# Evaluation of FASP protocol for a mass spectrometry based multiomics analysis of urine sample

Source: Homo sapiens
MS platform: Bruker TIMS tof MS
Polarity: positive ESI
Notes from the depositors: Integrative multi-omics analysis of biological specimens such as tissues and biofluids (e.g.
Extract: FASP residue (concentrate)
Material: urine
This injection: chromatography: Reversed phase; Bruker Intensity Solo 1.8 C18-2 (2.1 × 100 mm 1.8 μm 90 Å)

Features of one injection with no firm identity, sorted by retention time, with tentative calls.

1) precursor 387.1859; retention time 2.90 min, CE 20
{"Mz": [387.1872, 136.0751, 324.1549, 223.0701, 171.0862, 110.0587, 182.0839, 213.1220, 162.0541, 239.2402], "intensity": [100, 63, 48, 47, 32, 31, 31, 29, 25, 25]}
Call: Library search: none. No formula scored well. By mass alone: 136.0751 C8H10NO+.

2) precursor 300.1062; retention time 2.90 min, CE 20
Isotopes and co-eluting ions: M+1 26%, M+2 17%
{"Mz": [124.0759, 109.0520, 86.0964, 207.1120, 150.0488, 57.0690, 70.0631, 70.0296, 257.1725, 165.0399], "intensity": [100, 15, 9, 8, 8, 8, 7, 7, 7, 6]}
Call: Ion formula probably C13H18NO7+. Estimated probability 0.68.
Annotated peaks: m/z 57.0690 C4H9+ | m/z 86.0964 C5H12N+ | m/z 109.0520 C6H7NO+• | m/z 124.0759 C7H10NO+

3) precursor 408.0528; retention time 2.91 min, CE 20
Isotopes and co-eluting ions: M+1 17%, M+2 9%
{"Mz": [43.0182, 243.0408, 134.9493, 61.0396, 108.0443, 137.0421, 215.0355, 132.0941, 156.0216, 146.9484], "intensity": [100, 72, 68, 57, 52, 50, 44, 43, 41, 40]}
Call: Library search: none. No formula scored well. By mass alone: 108.0443 C6H6NO+, 43.0182 C2H3O+.

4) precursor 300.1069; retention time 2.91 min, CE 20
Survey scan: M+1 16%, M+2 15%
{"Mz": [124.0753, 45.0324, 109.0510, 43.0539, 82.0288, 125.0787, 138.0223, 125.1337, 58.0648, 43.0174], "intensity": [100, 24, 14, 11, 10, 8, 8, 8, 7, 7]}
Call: Ion formula probably C13H18NO7+. Estimated probability 0.55.
Annotated peaks: m/z 43.0174 C2H3O+ | m/z 43.0539 C3H7+ | m/z 45.0324 C2H5O+ | m/z 58.0648 C3H8N+ | m/z 82.0288 C4H4NO+ | m/z 109.0510 C6H7NO+• | m/z 124.0753 C7H10NO+

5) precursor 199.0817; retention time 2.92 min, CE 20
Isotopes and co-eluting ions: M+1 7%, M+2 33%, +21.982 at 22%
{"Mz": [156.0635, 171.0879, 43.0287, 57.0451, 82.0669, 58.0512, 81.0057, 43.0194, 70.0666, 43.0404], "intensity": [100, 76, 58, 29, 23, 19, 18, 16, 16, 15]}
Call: Ion C7H11N4O3+, likely [M+H]+ of C7H10N4O3; structure open. This scan alone may not settle the call. Estimated probability 0.76.
Annotated peaks: m/z 57.0451 C2H5N2+ | m/z 156.0635 C5H8N4O2+• | m/z 171.0879 C6H11N4O2+ (CO lost)

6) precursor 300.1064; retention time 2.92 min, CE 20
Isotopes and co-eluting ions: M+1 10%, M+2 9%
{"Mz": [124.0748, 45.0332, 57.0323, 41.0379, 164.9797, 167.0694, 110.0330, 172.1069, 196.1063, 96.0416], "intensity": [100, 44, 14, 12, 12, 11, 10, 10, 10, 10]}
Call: Ion formula probably C13H18NO7+. Estimated probability 0.76.
Annotated peaks: m/z 41.0379 C3H5+ | m/z 45.0332 C2H5O+ | m/z 57.0323 C3H5O+ | m/z 124.0748 C7H10NO+ | m/z 167.0694 C9H11O3+
Candidates for C13H17NO7 [M+H]+, with the chance of each: CNc1ccc(OC2OC(C(=O)O)C(O)C(O)C2O)cc1 0.11 | not listed 0.89

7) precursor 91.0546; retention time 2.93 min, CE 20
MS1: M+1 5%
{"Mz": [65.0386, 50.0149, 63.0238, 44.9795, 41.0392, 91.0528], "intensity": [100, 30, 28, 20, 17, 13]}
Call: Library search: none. No formula scored well. Precursor loses C2H4 to 63.0238. By mass alone: 65.0386 C5H5+.

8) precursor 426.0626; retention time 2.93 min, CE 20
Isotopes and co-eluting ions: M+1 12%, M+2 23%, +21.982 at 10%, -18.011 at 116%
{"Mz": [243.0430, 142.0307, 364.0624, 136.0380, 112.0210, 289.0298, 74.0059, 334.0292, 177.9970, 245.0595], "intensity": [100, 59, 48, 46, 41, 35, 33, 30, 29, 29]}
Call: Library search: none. No formula scored well.

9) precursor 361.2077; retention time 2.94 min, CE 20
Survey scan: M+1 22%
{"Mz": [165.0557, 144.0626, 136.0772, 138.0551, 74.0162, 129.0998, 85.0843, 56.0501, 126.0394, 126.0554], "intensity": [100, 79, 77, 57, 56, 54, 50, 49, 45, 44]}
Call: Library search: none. No formula scored well.

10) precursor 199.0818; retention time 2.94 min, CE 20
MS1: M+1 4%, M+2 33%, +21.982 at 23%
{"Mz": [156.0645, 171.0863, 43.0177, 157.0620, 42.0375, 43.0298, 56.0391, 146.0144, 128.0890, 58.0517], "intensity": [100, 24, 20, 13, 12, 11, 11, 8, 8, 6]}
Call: Ion formula probably C7H11N4O3+. This scan alone may not settle the call.

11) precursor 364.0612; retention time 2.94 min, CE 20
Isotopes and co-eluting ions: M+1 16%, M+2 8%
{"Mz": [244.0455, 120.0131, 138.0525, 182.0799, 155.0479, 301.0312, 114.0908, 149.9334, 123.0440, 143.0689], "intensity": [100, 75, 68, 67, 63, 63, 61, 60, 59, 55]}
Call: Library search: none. No formula scored well. By mass alone: 123.0440 C7H7O2+, 114.0908 C6H12NO+.

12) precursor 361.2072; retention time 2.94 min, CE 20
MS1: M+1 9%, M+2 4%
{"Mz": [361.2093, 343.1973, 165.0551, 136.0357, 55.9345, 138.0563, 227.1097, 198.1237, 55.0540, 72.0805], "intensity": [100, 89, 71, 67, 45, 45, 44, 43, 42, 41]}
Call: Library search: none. No formula scored well. Precursor loses H2O to 343.1973. By mass alone: 72.0805 C4H10N+, 55.0540 C4H7+.

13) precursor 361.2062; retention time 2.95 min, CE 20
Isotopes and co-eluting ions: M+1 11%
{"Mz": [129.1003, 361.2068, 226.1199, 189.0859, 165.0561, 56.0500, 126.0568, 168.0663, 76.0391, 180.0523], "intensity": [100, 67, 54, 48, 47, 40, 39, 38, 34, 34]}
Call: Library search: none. No formula scored well. By mass alone: 76.0391 C2H6NO2+.

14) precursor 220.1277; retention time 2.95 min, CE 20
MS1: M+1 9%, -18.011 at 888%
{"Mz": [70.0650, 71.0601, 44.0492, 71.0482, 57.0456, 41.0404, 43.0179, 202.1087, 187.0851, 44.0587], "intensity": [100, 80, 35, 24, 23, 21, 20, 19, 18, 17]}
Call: Ion formula probably C8H18N3O4+. This ion alone may not settle the call. Estimated probability 0.56.
Annotated peaks: m/z 43.0179 C2H3O+ | m/z 44.0492 C2H6N+ | m/z 70.0650 C4H8N+ | m/z 71.0482 C4H7O+ | m/z 71.0601 C3H7N2+

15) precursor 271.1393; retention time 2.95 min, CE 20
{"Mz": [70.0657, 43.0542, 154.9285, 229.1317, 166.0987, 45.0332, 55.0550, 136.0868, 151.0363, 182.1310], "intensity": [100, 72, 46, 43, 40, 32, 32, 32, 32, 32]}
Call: Ion formula probably C11H19N4O4+. This scan alone may not settle the call. Estimated probability 0.78.
Annotated peaks: m/z 43.0542 C3H7+ | m/z 45.0332 C2H5O+ | m/z 70.0657 C4H8N+ | m/z 136.0868 C7H10N3+ | m/z 151.0363 C6H5N3O2+•
